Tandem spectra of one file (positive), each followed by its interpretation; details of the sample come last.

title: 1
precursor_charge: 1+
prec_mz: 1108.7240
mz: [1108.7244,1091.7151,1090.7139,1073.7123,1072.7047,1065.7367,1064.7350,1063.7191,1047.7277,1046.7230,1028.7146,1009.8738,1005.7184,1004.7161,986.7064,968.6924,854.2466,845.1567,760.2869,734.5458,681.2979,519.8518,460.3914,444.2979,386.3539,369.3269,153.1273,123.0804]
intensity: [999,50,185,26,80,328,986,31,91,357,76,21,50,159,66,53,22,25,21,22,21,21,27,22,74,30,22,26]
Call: Precursor loses H2O to 1090.7139, CO2 to 1064.7350. No confident formula. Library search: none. Observed at 374 s.

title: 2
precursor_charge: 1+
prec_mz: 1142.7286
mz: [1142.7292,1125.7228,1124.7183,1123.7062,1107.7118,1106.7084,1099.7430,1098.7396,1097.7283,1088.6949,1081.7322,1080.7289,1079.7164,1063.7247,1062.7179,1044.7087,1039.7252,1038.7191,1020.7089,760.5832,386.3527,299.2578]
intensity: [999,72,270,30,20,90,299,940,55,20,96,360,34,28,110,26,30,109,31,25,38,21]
ann: ["precursor",null,"C59H102N3O17+",null,null,"C59H100N3O16+",null,"C58H104N3O16+",null,null,null,"C58H102N3O15+",null,null,"C58H100N3O14+",null,null,"C56H100N3O14+",null,null,"C25H44N3+",null]
Call: Tentatively Niphimycin, CNC(=N)NCCCC=CCCCC(C)CC(C)C1OC(=O)C(C)C(O)C=CC(C)C(O)CC(O)C(C)C(O)CCC(C)C(O)CC2(O)OC(CC(OC(=O)CC(=O)O)CC(O)CC(O)C(C)C(O)C=CC=CC1C)CC(O)C2O or a related isomer (C59H103N3O18, [M+H]+). Likely class: Macrolides and analogues. Observed at 371 s.
Ranked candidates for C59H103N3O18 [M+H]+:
0.25 Niphimycin, CNC(=N)NCCCC=CCCCC(C)CC(C)C1OC(=O)C(C)C(O)C=CC(C)C(O)CC(O)C(C)C(O)CCC(C)C(O)CC2(O)OC(CC(OC(=O)CC(=O)O)CC(O)CC(O)C(C)C(O)C=CC=CC1C)CC(O)C2O
0.21 Scopafungin, CC(CCCC=CCCCN(C)C(=N)N)CC(C)C1OC(=O)C(C)C(O)C=CC(C)C(O)C(C)C(O)C(C)C(O)CCCC(O)CC2(O)OC(CC(OC(=O)CC(=O)O)CC(O)CC(O)C(C)C(O)C=CC=CC1C)CC(O)C2O
0.11 niphimycin C, CN=C(N)NCCCC=CCCCC(C)CC(C)C1OC(=O)C(C)C(O)C=CC(C)C(O)CC(O)C(C)C(O)CCC(C)C(O)CC2(O)OC(CC(O)CC(OC(=O)CC(=O)O)CC(O)C(C)C(O)C=CC=CC1C)CC(O)C2O
0.43 something else

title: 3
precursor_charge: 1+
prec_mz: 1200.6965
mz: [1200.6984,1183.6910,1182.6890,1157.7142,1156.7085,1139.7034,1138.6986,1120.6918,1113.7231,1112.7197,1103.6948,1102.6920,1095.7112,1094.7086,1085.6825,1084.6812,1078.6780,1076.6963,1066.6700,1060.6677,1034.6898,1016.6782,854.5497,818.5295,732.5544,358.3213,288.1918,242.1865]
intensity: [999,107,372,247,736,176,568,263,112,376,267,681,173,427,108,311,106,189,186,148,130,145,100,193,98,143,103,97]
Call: Precursor loses H2O to 1182.6890, CO2 to 1156.7085. No confident formula. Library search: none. Observed at 370 s.

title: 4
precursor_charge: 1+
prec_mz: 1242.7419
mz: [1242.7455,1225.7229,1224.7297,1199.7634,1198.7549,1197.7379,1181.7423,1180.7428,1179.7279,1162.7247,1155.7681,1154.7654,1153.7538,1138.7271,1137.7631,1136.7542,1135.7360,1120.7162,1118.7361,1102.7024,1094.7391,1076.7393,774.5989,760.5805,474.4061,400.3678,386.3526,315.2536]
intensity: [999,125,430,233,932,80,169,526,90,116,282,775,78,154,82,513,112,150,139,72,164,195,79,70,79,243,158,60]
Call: Precursor loses H2O to 1224.7297, CO2 to 1198.7549. No confident formula. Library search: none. Observed at 375 s.

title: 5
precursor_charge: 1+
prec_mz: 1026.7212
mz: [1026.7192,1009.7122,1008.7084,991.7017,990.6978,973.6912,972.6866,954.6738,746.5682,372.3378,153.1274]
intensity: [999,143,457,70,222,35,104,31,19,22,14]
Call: Precursor loses H2O to 1008.7084, 2 H2O to 990.6978, 3 H2O to 972.6866. No confident formula. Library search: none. Observed at 375 s.

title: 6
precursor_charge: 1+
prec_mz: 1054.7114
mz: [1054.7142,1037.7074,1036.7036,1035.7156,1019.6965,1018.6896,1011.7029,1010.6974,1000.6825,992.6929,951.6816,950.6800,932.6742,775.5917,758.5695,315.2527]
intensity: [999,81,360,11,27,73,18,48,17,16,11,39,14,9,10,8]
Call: Precursor loses H2O to 1036.7036, 2 H2O to 1018.6896. No confident formula. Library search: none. Observed at 372 s.

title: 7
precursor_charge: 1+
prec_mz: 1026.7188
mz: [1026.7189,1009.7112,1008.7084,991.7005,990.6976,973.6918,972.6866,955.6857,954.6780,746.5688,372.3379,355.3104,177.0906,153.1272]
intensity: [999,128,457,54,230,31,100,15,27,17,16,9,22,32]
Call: Precursor loses H2O to 1008.7084, 2 H2O to 990.6976, 3 H2O to 972.6866. Low-mass fragments fit 153.1272 C10H17O+. No confident formula. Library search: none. Observed at 376 s.

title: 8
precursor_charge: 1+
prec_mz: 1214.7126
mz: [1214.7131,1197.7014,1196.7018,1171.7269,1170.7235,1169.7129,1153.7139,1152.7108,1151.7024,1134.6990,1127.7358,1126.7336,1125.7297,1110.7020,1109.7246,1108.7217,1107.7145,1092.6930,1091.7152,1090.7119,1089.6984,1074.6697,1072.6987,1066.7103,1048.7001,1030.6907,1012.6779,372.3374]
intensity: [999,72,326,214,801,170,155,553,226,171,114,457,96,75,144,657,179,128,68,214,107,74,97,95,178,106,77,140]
ann: ["precursor",null,"C61H102N3O20+",null,"C60H104N3O19+","C60H103N3O19+•",null,null,null,"C57H102N2O20+•",null,"C59H104N3O17+","C59H103N3O17+•","C58H100N3O17+",null,null,null,"C58H98N3O16+",null,"C59H100N3O15+","C60H99NO16+•",null,null,null,null,null,"C51H98NO18+","C24H42N3+"]
Call: Tentatively Malonylniphimycin, CNC(=N)NCCCC=CCCCC(C)CC(C)C1OC(=O)C(C)C(O)C=CC(C)C(O)CC(O)C(C)C(O)CCC(C)C(O)CC2(O)OC(CC(OC(=O)CC(=O)O)CC(O)CC(O)CC(O)C=CC=CC1C)CC(OC(=O)CC(=O)O)C2O or a related isomer (C61H103N3O21, [M+H]+). Likely class: Carboxylic acids and derivatives. Observed at 376 s.
Ranked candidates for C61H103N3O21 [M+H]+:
0.18 Malonylniphimycin, CNC(=N)NCCCC=CCCCC(C)CC(C)C1OC(=O)C(C)C(O)C=CC(C)C(O)CC(O)C(C)C(O)CCC(C)C(O)CC2(O)OC(CC(OC(=O)CC(=O)O)CC(O)CC(O)CC(O)C=CC=CC1C)CC(OC(=O)CC(=O)O)C2O
0.82 something else

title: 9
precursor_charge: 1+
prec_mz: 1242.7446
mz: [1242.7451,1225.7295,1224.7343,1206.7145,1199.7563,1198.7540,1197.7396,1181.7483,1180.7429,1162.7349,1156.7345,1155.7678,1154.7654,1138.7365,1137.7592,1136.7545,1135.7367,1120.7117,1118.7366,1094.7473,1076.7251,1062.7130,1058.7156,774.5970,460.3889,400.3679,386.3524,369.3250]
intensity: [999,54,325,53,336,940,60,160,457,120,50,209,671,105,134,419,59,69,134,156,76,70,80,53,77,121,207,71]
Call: Precursor loses H2O to 1224.7343, CO2 to 1198.7540. No confident formula. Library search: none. Observed at 373 s.

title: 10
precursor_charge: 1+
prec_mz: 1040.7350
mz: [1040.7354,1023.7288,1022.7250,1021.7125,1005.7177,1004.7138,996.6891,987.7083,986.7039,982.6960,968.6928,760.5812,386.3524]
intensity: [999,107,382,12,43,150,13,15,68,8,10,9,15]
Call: Precursor loses H2O to 1022.7250, 2 H2O to 1004.7138, 3 H2O to 986.7039. No confident formula. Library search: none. Observed at 374 s.

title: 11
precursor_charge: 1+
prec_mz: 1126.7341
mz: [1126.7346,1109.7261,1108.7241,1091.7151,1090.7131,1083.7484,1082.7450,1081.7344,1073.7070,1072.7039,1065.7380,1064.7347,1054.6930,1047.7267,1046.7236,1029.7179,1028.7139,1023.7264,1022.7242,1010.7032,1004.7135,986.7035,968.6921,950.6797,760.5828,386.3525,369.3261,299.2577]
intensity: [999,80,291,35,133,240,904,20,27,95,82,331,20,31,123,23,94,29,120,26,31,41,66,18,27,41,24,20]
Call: Precursor loses H2O to 1108.7241, 2 H2O to 1090.7131, CO2 to 1082.7450, 3 H2O to 1072.7039. No confident formula. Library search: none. Observed at 376 s.

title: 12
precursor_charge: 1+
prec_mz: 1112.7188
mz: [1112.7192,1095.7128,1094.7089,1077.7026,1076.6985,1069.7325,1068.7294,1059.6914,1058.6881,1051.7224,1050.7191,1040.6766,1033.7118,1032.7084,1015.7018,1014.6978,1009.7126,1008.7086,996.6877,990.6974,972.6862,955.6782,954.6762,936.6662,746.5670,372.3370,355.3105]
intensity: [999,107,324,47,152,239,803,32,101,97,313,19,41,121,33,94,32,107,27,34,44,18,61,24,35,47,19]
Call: Precursor loses H2O to 1094.7089, 2 H2O to 1076.6985, CO2 to 1068.7294, 3 H2O to 1058.6881. No confident formula. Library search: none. Observed at 371 s.

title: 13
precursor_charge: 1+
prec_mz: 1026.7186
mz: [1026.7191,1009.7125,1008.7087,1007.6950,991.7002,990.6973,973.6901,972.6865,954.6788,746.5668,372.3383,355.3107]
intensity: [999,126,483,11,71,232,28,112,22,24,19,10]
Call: Precursor loses H2O to 1008.7087, 2 H2O to 990.6973, 3 H2O to 972.6865. No confident formula. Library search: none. Observed at 373 s.

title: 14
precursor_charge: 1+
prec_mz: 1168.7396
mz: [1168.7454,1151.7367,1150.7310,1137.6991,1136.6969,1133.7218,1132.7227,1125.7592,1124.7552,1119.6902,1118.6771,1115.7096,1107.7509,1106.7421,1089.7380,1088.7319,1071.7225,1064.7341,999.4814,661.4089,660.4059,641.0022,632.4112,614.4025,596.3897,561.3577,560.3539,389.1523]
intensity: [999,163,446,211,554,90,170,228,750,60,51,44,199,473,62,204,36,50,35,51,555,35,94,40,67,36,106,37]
ann: ["precursor",null,"C61H104N3O17+",null,"C60H100N2O18+•",null,"C61H102N3O16+",null,"C60H106N3O16+","C60H99N2O17+",null,null,"C60H105N3O15+•",null,null,null,"C58H103O17+","C58H102N3O14+",null,null,"C32H58N3O11+",null,null,null,null,null,null,null]
Call: Tentative composition C61H106N3O18+. Observed at 373 s.

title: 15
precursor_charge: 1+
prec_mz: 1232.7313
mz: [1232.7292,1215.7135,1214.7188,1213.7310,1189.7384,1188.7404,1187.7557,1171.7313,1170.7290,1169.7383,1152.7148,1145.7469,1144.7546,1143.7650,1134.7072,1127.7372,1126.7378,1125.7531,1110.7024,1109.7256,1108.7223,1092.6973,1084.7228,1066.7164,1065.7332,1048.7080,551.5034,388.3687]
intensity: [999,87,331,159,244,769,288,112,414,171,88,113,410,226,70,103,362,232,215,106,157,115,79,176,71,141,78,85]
ann: ["precursor",null,"C61H104N3O21+",null,null,"C60H106N3O20+",null,null,"C60H104N3O19+",null,"C60H102N3O18+",null,null,null,null,null,"C59H104N3O17+",null,"C58H100N3O17+",null,"C59H102N3O16+",null,"C57H102N3O16+",null,null,null,null,"C25H46N3+"]
Call: Tentative composition C61H106N3O22+. Another ion of the same compound would help confirm this. Observed at 370 s.

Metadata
Sample origin: Streptomyces sp.
Acquired on: Q Exactive
Preparation in this study: Strains grown 14 days at 28 C on solid ISP-2 in 96-deep-well plates, extracted with methanol by sonication, dried, redissolved in 50% methanol. Kinetex C18 UHPLC, Q Exactive, positive mode DDA.
This injection: extract: methanol; medium: ISP-2 agar; material: culture extract; time: 14 days; method: C18 reversed phase, positive mode DDA, Q Exactive
Data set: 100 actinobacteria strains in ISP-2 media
